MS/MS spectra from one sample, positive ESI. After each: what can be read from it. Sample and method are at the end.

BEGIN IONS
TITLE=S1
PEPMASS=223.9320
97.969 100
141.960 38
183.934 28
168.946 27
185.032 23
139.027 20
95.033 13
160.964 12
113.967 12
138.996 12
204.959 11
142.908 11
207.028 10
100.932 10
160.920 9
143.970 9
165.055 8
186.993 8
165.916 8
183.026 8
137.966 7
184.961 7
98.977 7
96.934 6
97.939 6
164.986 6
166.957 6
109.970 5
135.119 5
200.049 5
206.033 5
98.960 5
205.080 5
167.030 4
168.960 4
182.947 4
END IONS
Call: Reads as inorganic or metal-containing ion. Retention 24 s.

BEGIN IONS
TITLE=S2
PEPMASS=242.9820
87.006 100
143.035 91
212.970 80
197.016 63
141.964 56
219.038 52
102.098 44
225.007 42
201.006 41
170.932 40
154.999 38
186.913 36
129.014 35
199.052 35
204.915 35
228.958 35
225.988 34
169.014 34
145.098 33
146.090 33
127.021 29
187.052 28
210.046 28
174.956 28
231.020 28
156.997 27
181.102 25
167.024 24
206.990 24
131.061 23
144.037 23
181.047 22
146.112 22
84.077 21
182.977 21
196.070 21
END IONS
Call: Losses from the precursor: CH2O to 212.970. Retention 36 s.

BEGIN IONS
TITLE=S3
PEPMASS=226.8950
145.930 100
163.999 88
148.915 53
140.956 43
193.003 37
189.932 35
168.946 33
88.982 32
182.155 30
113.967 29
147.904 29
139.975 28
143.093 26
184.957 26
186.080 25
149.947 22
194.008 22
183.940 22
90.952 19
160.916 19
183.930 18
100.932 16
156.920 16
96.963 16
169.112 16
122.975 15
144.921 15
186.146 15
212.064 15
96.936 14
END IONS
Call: Reads as inorganic or metal-containing ion. Retention 28 s.

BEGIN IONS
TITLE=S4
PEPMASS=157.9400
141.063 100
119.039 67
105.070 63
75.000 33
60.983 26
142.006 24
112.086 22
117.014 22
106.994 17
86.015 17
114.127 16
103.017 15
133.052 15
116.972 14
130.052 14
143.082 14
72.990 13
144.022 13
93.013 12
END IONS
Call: Unknown. Retention 35 s.

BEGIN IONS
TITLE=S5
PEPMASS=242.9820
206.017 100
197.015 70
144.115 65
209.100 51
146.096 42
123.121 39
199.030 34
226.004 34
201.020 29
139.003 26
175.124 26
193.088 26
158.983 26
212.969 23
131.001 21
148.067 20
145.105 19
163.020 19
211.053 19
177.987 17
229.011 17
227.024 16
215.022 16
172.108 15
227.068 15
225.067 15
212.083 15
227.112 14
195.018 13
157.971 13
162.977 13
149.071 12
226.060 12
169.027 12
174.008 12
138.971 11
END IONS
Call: Unassigned. Retention 33 s.

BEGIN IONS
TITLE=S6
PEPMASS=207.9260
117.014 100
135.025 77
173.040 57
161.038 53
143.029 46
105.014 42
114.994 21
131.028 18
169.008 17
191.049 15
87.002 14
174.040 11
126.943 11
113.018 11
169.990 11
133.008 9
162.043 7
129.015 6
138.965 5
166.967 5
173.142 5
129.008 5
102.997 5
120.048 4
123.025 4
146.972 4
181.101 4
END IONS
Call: Reads as inorganic or metal-containing ion. A better scan would help confirm this. Retention 32 s.

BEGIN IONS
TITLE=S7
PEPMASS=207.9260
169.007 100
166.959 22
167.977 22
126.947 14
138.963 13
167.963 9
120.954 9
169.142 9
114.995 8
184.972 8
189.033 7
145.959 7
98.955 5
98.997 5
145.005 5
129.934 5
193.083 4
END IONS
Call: Reads as inorganic or metal-containing ion. A better scan would help confirm this. Retention 31 s.

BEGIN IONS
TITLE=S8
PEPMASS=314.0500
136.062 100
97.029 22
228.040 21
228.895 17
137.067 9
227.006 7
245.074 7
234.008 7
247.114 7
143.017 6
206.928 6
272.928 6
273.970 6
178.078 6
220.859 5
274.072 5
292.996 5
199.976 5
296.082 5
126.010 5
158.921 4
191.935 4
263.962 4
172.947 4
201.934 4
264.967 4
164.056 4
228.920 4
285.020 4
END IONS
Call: Low-mass fragments fit 136.062 C5H6N5+, 97.029 C5H5O2+. Possible markers: 136.062 (protonated adenine). Retention 39 s.

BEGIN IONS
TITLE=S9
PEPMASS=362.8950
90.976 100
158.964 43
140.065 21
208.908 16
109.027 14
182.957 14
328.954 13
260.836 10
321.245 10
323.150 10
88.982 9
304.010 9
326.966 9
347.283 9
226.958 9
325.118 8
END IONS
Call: Reads as inorganic or metal-containing ion. Retention 27 s.

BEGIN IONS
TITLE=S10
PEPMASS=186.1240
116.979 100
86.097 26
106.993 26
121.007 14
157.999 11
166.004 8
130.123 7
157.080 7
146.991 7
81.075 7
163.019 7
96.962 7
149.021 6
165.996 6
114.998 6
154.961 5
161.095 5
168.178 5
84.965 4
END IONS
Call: Low-mass fragments fit 130.123 C7H16NO+, 86.097 C5H12N+. Possible markers: 86.097 (leucine or isoleucine immonium). Retention 38 s.

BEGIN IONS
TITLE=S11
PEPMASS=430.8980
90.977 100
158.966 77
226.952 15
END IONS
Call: Reads as inorganic or metal-containing ion. Retention 26 s.

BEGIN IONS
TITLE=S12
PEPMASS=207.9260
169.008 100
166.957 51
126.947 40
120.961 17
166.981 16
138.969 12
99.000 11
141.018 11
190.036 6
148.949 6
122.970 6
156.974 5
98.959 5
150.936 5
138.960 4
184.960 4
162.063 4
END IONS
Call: Reads as inorganic or metal-containing ion. A better scan would help confirm this. Retention 30 s.

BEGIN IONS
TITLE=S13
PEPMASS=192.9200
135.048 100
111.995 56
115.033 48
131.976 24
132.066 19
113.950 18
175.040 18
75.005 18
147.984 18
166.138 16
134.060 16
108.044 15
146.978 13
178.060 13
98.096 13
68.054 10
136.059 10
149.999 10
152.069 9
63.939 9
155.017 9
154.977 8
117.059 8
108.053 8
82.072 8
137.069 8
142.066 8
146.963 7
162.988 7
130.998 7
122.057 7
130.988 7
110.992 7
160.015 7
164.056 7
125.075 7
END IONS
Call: Unassigned. Retention 34 s.

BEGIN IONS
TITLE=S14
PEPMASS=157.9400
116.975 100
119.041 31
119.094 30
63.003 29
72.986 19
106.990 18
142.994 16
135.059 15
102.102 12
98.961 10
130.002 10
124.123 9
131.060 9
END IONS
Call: Unknown. Retention 34 s.

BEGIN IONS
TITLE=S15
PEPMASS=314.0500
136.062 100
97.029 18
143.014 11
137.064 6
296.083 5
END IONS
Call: Low-mass fragments fit 136.062 C5H6N5+, 97.029 C5H5O2+. Possible markers: 136.062 (protonated adenine). Retention 38 s.

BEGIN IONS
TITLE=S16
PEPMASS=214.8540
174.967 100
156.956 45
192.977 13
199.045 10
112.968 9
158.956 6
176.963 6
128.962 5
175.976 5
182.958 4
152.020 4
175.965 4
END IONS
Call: Reads as inorganic or metal-containing ion. Retention 23 s.

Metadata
Organism: Lecanicillium psalliotae
Instrument: Xevo TQ MS
Study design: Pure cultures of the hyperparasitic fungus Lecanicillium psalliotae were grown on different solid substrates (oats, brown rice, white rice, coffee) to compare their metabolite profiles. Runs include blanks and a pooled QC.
Medium: oats
Strain: H35
Project: L psaliote H35 pure compared on three substrates
MassIVE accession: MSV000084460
